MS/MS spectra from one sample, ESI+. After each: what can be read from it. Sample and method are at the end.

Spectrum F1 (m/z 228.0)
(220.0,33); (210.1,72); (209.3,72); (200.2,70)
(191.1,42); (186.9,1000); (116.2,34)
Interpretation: Likely inorganic or metal-containing ion. A better scan would help confirm this. (p = 0.78). tR 13.6 min. Collision energy 35.

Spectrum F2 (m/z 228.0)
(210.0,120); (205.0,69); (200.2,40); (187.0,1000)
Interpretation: Likely inorganic or metal-containing ion. A better scan would help confirm this. (p = 0.78). tR 13.7 min. Collision energy 35.

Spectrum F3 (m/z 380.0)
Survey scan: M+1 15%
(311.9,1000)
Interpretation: Likely inorganic or metal-containing ion. A better scan would help confirm this. (p = 0.78). tR 13.7 min. Collision energy 35.

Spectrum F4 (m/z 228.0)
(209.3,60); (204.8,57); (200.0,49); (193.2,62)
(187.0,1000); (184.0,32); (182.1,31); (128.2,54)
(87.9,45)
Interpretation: Likely inorganic or metal-containing ion. A better scan would help confirm this. (p = 0.78). tR 13.7 min. Collision energy 35.

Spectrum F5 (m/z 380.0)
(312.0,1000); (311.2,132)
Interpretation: Likely inorganic or metal-containing ion. A better scan would help confirm this. (p = 0.78). tR 13.7 min. Collision energy 35.

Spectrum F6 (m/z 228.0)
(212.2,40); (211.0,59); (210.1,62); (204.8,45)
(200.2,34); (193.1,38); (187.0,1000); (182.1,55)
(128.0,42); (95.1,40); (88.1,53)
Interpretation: Likely inorganic or metal-containing ion. A better scan would help confirm this. (p = 0.78). tR 13.7 min. Collision energy 35.

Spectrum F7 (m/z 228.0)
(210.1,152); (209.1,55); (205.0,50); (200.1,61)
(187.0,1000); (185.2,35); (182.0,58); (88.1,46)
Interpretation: Likely inorganic or metal-containing ion. (p = 0.80). tR 13.8 min. Collision energy 35.

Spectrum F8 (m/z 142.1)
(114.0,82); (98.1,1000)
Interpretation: Tentative composition C6H12N3O+. tR 13.8 min. Collision energy 35.

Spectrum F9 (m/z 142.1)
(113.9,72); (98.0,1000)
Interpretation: Tentative composition C6H12N3O+. tR 13.8 min. Collision energy 35.

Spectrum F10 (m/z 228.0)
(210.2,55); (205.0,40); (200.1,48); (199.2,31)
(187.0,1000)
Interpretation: Likely inorganic or metal-containing ion. A better scan would help confirm this. (p = 0.78). tR 13.8 min. Collision energy 35.

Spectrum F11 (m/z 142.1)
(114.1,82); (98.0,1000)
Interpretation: Tentative composition C6H12N3O+. tR 13.8 min. Collision energy 35.

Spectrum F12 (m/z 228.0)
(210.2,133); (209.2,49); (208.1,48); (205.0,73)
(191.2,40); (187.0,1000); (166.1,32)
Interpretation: Likely inorganic or metal-containing ion. A better scan would help confirm this. (p = 0.78). tR 13.8 min. Collision energy 35.

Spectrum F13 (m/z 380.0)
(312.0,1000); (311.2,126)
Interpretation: Likely inorganic or metal-containing ion. A better scan would help confirm this. (p = 0.78). tR 13.9 min. Collision energy 35.

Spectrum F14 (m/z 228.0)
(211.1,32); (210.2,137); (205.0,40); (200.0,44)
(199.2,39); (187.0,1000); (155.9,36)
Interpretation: Likely inorganic or metal-containing ion. A better scan would help confirm this. (p = 0.78). tR 13.9 min. Collision energy 35.

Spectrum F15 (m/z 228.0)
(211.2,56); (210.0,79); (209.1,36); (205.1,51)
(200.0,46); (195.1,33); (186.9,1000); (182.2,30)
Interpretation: Likely inorganic or metal-containing ion. A better scan would help confirm this. (p = 0.78). tR 13.9 min. Collision energy 35.

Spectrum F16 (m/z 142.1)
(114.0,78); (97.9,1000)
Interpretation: Tentative composition C6H12N3O+. A better scan would help confirm this. tR 13.9 min. Collision energy 35.

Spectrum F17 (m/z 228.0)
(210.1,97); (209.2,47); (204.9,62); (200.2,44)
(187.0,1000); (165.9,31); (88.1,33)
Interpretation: Likely inorganic or metal-containing ion. A better scan would help confirm this. (p = 0.78). tR 13.9 min. Collision energy 35.

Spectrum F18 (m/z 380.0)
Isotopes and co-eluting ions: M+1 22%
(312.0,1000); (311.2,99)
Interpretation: Likely inorganic or metal-containing ion. A better scan would help confirm this. (p = 0.78). tR 14.0 min. Collision energy 35.

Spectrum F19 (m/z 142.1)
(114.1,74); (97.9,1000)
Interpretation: Tentative composition C6H12N3O+. A better scan would help confirm this. tR 14.0 min. Collision energy 35.

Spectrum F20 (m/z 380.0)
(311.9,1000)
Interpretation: Likely inorganic or metal-containing ion. A better scan would help confirm this. (p = 0.78). tR 14.0 min. Collision energy 35.

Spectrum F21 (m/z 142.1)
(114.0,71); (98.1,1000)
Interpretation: Tentative composition C6H12N3O+. A better scan would help confirm this. tR 14.0 min. Collision energy 35.

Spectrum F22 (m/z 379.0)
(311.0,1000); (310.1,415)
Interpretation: Likely inorganic or metal-containing ion. A better scan would help confirm this. (p = 0.78). tR 14.1 min. Collision energy 35.

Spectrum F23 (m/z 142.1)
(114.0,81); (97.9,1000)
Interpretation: Tentative composition C6H12N3O+. A better scan would help confirm this. tR 14.1 min. Collision energy 35.

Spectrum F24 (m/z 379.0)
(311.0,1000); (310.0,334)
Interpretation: Likely inorganic or metal-containing ion. A better scan would help confirm this. (p = 0.78). tR 14.1 min. Collision energy 35.

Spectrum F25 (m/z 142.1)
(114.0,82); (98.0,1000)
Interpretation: Tentative composition C6H12N3O+. A better scan would help confirm this. tR 14.1 min. Collision energy 35.

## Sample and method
Mass spectrometer: LTQ-FT (Thermo Fisher Scientific)
Sample: a blank or control run
Project: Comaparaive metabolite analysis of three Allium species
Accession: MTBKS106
